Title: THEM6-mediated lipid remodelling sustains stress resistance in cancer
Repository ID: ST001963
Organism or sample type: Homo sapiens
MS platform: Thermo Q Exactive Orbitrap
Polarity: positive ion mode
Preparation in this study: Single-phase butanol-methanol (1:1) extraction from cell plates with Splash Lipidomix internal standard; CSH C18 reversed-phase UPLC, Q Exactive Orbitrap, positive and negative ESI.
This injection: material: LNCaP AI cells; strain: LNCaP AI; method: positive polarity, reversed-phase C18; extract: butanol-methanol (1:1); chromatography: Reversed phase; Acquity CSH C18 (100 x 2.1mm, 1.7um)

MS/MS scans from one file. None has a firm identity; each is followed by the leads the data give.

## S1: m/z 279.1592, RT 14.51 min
(57.0703,3.8) (149.0235,100.0) [C8H5O3+] (180.9039,2.2) (205.0862,2.1)
What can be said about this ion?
Tentatively Dibutyl phthalate, CCCCOC(=O)c1ccccc1C(=O)OCCCC or a related isomer (C16H22O4, [M+H]+). Class: Benzene and substituted derivatives. Confidence 0.67.
Possible structures for C16H22O4 [M+H]+ (probability): Dibutyl phthalate, CCCCOC(=O)c1ccccc1C(=O)OCCCC: 0.67; Diisobutyl phthalate, CC(C)COC(=O)c1ccccc1C(=O)OCC(C)C: 0.09; other: 0.24

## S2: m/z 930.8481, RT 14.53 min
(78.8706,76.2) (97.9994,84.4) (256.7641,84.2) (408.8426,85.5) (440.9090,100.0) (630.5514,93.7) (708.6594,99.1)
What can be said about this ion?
Ion formula probably C59H112NO6+. Much of the strong signal is not assigned to this ion.

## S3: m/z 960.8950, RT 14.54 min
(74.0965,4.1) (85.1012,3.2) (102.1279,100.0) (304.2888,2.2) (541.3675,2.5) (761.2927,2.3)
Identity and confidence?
Ion formula probably C61H118NO6+. Confidence 0.59.
